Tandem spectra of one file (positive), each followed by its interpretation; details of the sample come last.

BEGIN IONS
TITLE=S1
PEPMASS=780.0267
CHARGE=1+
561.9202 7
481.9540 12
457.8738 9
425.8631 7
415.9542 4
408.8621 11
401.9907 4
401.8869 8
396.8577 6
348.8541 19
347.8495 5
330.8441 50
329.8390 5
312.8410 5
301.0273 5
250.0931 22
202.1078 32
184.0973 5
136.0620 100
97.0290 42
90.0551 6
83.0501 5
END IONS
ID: By mass alone: 136.0620 C5H6N5+, 97.0290 C5H5O2+, 90.0551 C3H8NO2+. No confident formula. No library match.

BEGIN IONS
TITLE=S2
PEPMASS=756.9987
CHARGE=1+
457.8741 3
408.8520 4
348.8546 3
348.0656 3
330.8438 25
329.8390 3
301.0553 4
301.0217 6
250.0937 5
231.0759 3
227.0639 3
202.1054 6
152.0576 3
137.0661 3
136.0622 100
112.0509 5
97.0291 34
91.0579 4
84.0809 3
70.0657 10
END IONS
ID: By mass alone: 97.0291 C5H5O2+, 70.0657 C4H8N+. No confident formula. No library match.

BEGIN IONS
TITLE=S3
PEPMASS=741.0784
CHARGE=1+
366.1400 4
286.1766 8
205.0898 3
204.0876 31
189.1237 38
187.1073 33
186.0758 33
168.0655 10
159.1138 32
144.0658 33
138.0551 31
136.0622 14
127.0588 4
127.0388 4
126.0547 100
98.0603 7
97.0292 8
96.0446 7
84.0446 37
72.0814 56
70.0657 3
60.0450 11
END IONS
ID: By mass alone: 144.0658 C6H10NO3+, 138.0551 C7H8NO2+, 98.0603 C5H8NO+, 97.0292 C5H5O2+, 96.0446 C5H6NO+, 84.0446 C4H6NO+, 72.0814 C4H10N+, 60.0450 C2H6NO+. No confident formula. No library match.

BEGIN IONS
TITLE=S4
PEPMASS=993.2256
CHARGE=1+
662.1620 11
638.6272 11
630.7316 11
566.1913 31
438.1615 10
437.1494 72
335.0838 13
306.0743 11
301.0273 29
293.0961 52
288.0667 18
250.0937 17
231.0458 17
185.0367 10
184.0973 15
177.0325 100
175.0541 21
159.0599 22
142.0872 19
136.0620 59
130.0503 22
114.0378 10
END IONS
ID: By mass alone: 136.0620 C5H6N5+, 130.0503 C5H8NO3+. No confident formula. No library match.

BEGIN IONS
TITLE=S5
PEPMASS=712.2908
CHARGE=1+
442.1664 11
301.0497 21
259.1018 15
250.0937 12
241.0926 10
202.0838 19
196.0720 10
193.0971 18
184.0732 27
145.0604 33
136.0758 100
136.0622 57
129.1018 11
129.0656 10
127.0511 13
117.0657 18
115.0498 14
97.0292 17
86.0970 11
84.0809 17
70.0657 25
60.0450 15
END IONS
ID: By mass alone: 145.0604 C5H9N2O3+, 136.0758 C8H10NO+, 129.0656 C5H9N2O2+, 117.0657 C4H9N2O2+, 115.0498 C4H7N2O2+, 97.0292 C5H5O2+, 86.0970 C5H12N+, 84.0809 C5H10N+, 70.0657 C4H8N+, 60.0450 C2H6NO+. No confident formula. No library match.

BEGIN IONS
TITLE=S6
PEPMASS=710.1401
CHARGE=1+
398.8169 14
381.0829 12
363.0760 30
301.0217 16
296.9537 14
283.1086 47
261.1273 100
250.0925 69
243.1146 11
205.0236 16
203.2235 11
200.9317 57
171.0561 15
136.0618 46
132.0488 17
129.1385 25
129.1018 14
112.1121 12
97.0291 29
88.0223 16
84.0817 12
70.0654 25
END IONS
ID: By mass alone: 136.0618 C5H6N5+, 129.1385 C7H17N2+, 112.1121 C7H14N+, 97.0291 C5H5O2+, 70.0654 C4H8N+. No confident formula. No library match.

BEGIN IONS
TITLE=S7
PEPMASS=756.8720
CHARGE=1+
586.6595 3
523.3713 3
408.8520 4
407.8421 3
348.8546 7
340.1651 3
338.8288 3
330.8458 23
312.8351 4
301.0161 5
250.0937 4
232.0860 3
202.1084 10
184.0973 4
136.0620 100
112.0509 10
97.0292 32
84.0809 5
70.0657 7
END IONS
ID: By mass alone: 136.0620 C5H6N5+, 97.0292 C5H5O2+, 70.0657 C4H8N+. No confident formula. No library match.

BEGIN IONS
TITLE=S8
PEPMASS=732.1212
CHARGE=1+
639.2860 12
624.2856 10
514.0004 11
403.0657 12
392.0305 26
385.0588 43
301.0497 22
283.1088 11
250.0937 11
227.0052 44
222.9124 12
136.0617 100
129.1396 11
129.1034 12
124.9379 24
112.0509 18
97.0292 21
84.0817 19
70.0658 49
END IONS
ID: By mass alone: 97.0292 C5H5O2+, 70.0658 C4H8N+. No confident formula. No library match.

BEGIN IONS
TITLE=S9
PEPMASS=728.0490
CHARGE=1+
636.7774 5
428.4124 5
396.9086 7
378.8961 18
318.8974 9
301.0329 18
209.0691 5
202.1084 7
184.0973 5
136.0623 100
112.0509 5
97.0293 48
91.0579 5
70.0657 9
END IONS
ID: By mass alone: 97.0293 C5H5O2+, 70.0657 C4H8N+. No confident formula. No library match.

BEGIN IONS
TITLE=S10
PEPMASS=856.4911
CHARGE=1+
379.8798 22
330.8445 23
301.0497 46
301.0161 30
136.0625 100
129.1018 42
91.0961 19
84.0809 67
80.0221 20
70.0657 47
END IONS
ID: By mass alone: 84.0809 C5H10N+, 70.0657 C4H8N+. No confident formula. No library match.

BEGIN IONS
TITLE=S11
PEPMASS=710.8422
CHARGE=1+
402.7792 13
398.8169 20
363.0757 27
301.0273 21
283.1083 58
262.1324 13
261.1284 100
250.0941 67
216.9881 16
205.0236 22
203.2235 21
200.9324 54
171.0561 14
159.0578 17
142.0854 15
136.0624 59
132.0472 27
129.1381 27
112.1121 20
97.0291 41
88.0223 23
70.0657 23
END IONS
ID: By mass alone: 129.1381 C7H17N2+, 112.1121 C7H14N+, 97.0291 C5H5O2+, 70.0657 C4H8N+. No confident formula. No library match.

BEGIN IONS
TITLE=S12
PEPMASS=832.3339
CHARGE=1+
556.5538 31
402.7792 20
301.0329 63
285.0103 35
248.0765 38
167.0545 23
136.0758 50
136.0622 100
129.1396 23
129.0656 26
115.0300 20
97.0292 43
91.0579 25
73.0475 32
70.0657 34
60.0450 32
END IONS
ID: By mass alone: 136.0758 C8H10NO+, 129.0656 C5H9N2O2+, 97.0292 C5H5O2+, 70.0657 C4H8N+, 60.0450 C2H6NO+. No confident formula. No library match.

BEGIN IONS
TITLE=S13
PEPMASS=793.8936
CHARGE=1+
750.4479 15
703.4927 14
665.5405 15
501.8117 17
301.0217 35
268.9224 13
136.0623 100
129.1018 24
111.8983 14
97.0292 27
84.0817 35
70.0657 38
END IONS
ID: By mass alone: 97.0292 C5H5O2+, 70.0657 C4H8N+. No confident formula. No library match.

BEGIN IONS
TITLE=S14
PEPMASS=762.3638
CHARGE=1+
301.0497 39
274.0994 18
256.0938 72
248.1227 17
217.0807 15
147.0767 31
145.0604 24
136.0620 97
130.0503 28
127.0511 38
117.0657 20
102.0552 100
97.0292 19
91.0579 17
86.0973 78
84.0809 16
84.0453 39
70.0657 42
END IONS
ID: By mass alone: 147.0767 C5H11N2O3+, 145.0604 C5H9N2O3+, 136.0620 C5H6N5+, 130.0503 C5H8NO3+, 117.0657 C4H9N2O2+, 102.0552 C4H8NO2+, 97.0292 C5H5O2+, 86.0973 C5H12N+, 84.0809 C5H10N+, 70.0657 C4H8N+. No confident formula. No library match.

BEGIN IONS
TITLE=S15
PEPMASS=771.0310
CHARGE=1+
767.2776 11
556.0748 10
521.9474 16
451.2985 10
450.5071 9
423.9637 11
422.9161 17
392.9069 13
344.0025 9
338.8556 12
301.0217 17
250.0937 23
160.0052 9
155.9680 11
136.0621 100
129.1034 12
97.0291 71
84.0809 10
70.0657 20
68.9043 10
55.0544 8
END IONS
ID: By mass alone: 97.0291 C5H5O2+, 84.0809 C5H10N+, 70.0657 C4H8N+, 55.0544 C4H7+. No confident formula. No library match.

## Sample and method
Source given for the study: Rattus norvegicus
Acquired on: Thermo Q Exactive HF-X Orbitrap
Method: positive ion mode, reversed phase HSS T3
Sample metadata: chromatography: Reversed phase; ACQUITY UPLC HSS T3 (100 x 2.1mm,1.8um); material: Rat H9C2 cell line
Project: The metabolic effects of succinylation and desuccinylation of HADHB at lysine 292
